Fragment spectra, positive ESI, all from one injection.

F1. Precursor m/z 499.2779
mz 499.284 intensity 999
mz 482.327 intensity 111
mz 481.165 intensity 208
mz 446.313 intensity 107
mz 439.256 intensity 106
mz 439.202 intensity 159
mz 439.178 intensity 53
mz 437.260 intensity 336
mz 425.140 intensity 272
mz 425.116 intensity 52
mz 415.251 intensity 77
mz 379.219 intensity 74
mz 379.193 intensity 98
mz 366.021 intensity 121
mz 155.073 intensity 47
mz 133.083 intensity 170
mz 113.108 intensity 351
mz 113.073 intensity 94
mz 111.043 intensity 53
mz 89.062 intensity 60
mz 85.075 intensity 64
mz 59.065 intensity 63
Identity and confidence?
Neutral losses: C2H4O2 to 439.256. Fragments with one fitting formula: 113.108 C6H13N2+, 85.075 C4H9N2+. RT 0.6 min.

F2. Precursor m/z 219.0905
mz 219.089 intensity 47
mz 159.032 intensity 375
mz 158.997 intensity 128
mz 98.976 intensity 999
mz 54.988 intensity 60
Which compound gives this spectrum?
Likely metal adduct ion. Confidence 0.71. RT 2.1 min.

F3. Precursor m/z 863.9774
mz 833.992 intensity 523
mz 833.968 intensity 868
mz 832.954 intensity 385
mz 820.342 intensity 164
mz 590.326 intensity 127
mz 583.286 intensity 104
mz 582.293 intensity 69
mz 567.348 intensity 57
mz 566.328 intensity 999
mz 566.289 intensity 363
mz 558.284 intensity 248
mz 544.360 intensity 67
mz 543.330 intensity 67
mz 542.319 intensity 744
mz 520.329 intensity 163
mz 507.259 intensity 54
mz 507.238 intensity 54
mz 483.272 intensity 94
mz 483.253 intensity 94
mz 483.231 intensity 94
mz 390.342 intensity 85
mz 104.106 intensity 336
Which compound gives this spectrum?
Neutral losses: CH2O to 833.968. Fragments with one fitting formula: 104.106 C5H14NO+. RT 1.3 min.

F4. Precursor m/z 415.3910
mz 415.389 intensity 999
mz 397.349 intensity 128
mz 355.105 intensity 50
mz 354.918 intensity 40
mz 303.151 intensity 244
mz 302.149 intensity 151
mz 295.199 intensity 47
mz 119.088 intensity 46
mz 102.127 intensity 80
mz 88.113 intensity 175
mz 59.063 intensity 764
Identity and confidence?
Fragments with one fitting formula: 102.127 C6H16N+, 88.113 C5H14N+. RT 3.7 min.

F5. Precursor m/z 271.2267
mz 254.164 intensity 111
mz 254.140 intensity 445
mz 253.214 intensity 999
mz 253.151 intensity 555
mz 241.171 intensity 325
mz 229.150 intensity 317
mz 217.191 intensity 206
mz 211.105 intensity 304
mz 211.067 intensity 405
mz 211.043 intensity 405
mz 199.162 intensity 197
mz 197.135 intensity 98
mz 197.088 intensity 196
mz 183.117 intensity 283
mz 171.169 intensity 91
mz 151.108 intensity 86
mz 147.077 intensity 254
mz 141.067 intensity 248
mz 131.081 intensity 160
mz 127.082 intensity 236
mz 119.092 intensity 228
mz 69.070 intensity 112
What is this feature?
Tentative composition C16H31O3+. RT 2.2 min.

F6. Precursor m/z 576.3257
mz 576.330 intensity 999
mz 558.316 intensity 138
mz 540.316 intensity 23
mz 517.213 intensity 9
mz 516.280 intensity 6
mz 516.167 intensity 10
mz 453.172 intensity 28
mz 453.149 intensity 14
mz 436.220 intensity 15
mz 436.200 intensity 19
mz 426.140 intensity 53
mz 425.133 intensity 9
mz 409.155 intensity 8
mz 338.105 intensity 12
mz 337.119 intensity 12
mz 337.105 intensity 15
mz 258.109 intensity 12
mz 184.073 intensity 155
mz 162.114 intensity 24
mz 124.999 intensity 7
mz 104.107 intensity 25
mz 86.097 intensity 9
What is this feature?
Neutral losses: H2O to 558.316. Fragments with one fitting formula: 104.107 C5H14NO+, 86.097 C5H12N+. RT 0.6 min.

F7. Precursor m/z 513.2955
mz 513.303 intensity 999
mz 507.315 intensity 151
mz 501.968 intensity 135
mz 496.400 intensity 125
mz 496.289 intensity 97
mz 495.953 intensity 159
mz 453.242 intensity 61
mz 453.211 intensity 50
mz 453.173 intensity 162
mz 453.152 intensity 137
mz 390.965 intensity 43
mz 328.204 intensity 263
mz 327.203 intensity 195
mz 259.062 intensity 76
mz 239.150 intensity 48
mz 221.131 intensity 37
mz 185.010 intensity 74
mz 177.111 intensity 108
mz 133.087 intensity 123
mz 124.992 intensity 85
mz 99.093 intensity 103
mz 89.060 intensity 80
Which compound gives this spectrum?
Fragments with one fitting formula: 133.087 C6H13O3+, 99.093 C5H11N2+, 89.060 C4H9O2+. RT 0.7 min.

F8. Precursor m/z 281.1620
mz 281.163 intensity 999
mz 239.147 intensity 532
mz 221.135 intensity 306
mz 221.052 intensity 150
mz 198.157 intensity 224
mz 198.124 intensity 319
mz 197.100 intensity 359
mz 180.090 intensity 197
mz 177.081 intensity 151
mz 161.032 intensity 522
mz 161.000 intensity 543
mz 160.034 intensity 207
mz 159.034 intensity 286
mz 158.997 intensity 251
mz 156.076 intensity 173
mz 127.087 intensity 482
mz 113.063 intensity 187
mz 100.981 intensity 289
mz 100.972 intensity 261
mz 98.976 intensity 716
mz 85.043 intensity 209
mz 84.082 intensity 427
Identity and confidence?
Fragments with one fitting formula: 84.082 C5H10N+. RT 2.9 min.

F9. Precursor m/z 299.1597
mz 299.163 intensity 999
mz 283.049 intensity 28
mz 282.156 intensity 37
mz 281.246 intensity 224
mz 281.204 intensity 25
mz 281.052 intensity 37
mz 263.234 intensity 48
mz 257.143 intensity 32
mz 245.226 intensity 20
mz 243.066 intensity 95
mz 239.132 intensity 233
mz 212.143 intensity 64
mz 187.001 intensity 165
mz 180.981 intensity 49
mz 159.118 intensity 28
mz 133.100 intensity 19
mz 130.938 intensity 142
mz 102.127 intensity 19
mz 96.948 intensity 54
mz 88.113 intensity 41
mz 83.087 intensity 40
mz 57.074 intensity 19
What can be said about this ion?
Fragments with one fitting formula: 102.127 C6H16N+, 88.113 C5H14N+. RT 0.9 min.

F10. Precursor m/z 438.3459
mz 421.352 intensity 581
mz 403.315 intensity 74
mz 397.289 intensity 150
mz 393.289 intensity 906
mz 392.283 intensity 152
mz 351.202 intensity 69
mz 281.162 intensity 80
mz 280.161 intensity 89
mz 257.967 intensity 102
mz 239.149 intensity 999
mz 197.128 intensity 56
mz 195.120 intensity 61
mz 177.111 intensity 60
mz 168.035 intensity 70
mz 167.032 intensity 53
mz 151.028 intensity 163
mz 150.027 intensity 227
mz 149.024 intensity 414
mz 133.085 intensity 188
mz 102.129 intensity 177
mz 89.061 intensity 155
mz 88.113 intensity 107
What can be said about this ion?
Neutral losses: C2H7N to 393.289. Fragments with one fitting formula: 102.129 C6H16N+, 89.061 C4H9O2+, 88.113 C5H14N+. RT 3.8 min.

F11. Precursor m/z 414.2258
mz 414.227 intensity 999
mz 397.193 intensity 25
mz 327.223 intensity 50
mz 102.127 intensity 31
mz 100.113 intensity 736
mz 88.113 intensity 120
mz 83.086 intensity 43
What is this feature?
Fragments with one fitting formula: 100.113 C6H14N+, 88.113 C5H14N+, 83.086 C6H11+. RT 0.7 min.

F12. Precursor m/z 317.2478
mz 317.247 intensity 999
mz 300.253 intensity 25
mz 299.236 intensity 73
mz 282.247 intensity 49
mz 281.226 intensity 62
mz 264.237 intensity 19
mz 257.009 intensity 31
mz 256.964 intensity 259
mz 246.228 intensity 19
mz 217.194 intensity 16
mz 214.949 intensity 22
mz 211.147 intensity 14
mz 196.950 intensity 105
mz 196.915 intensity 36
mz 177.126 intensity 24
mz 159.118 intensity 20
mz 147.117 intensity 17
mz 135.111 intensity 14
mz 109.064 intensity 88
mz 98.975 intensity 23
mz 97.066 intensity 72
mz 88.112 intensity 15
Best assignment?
Ion formula C21H33O2+; adduct and structure open. A better scan would help confirm this. RT 0.8 min.

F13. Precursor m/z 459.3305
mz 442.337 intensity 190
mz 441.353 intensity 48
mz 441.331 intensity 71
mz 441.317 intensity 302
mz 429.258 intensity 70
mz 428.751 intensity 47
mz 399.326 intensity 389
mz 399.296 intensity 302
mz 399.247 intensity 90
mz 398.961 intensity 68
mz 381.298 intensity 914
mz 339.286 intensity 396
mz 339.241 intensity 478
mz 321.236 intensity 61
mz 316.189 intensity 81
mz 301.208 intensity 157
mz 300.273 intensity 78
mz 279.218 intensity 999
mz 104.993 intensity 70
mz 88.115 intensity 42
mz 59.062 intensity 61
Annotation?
Tentative composition C25H47O7+. Another ion of the same compound would help confirm this. RT 2.3 min.

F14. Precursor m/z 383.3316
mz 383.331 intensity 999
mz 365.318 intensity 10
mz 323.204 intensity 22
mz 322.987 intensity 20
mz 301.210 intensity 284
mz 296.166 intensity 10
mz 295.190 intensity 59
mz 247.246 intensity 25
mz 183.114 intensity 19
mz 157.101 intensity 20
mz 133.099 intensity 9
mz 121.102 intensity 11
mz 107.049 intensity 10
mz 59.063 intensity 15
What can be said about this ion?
Tentative composition C27H43O+. The call may need more than this one scan. RT 2.2 min.

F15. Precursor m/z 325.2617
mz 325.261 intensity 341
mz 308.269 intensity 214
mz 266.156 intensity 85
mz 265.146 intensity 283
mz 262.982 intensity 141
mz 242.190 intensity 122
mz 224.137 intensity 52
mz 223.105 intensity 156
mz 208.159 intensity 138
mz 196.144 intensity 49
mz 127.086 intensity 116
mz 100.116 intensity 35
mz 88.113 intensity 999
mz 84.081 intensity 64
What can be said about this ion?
Fragments with one fitting formula: 88.113 C5H14N+, 84.081 C5H10N+. RT 1.0 min.

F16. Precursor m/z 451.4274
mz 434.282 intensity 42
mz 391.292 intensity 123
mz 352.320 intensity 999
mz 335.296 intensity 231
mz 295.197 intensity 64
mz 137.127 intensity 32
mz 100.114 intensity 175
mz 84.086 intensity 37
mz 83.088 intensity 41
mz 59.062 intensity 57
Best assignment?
Formula candidates: C28H55N2O2+ 0.42. RT 2.1 min.

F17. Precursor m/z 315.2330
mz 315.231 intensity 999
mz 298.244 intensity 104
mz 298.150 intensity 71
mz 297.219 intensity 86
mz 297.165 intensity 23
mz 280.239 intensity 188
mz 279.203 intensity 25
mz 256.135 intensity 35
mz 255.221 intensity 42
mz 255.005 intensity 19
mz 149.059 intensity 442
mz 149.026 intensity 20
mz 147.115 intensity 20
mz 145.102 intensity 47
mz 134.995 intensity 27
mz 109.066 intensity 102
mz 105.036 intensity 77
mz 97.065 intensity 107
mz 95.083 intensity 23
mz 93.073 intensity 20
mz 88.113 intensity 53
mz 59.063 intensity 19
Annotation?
[M+H]+ of C21H30O2; best candidate, uncertain: progesterone, CC(=O)C1CCC2C3CCC4=CC(=O)CCC4(C)C3CCC12C. Confidence 0.57. RT 0.8 min.
Chance of each structure for C21H30O2 [M+H]+: progesterone, CC(=O)C1CCC2C3CCC4=CC(=O)CCC4(C)C3CCC12C 57%; none of these 43%
Peak assignments: m/z 97.065 C6H9O+; m/z 109.066 C7H9O+; m/z 145.102 C11H13+; m/z 149.059 C9H9O2+; m/z 315.231 C21H31O2+ precursor

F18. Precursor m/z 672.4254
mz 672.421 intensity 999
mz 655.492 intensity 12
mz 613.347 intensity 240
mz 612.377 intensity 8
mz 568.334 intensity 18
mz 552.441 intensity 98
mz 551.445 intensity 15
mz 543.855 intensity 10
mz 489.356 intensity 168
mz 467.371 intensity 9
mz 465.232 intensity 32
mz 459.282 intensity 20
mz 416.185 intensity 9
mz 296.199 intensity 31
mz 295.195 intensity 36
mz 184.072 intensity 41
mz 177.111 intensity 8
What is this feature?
Tentative composition C33H64NNaO9P+. Confidence 0.65. RT 2.2 min.
Peak assignments: m/z 295.195 C20H25NO+•; m/z 551.445 C30H64O6P+; m/z 552.441 C29H63NO6P+; m/z 568.334 C28H52NNaO7P+; m/z 613.347 C30H55NaO9P+ (C3H9N lost); m/z 672.421 C33H64NNaO9P+ precursor

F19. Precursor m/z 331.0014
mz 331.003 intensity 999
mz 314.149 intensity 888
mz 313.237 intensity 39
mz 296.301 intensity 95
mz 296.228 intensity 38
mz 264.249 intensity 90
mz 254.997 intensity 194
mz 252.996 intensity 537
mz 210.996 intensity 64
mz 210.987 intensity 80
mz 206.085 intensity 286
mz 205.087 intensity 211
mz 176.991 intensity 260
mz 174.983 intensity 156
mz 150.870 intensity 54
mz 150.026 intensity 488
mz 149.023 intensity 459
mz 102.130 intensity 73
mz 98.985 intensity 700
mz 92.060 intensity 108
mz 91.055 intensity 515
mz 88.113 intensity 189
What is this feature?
Fragments with one fitting formula: 91.055 C7H7+, 88.113 C5H14N+. RT 2.8 min.

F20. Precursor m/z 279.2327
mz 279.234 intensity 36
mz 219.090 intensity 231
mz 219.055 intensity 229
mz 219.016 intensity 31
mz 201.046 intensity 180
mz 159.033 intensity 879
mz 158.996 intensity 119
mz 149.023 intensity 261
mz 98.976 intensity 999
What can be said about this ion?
Tentative composition C18H31O2+. The call may need more than this one scan. Much of the strong signal is not assigned to this ion. RT 0.9 min.

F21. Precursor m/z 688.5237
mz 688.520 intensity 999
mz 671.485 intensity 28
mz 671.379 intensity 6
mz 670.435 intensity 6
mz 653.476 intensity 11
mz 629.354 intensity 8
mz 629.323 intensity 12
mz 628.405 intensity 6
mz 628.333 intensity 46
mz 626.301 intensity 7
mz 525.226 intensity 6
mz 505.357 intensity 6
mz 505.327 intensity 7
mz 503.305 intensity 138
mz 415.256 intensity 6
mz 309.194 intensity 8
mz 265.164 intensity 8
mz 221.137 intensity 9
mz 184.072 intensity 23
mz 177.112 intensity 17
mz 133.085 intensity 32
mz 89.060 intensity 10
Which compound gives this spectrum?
Ion C34H74NO12+, likely [M+NH4]+ of C34H70O12; structure open. Class: Organooxygen compounds. Confidence 0.87. RT 2.1 min.
Chance of each structure for C34H70O12 [M+NH4]+: CCCCCCCCCCCCOCCOCCOCCOCCOCCOCCOCCOCCOCCOCCOCCO 15%; CCCCCCCCCCC(C)OCCOCCOCCOCCOCCOCCOCCOCCOCCOCCOCCO (in silico) 5%; none of these 80%
Peak assignments: m/z 89.060 C4H9O2+; m/z 177.112 C8H17O4+; m/z 184.072 C9H12O4+•; m/z 265.164 C12H25O6+; m/z 415.256 C18H39O10+; m/z 503.305 C22H47O12+; m/z 688.520 C34H74NO12+ precursor

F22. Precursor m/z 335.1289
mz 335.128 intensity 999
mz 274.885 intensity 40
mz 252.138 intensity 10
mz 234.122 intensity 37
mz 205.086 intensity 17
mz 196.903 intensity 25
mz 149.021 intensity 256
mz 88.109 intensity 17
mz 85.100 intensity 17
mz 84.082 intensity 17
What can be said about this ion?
Fragments with one fitting formula: 84.082 C5H10N+. RT 2.9 min.

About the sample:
Sample origin: Rattus norvegicus
Study design: Plasma metabolomics of rats selected for high or low response to training (HRT, LRT) or high or low intrinsic running capacity (HCR, LCR). Aged rats were trained or left untrained, and young, mature and old animals were compared.
Method: RP LC-QTOF
Material: plasma
Dataset: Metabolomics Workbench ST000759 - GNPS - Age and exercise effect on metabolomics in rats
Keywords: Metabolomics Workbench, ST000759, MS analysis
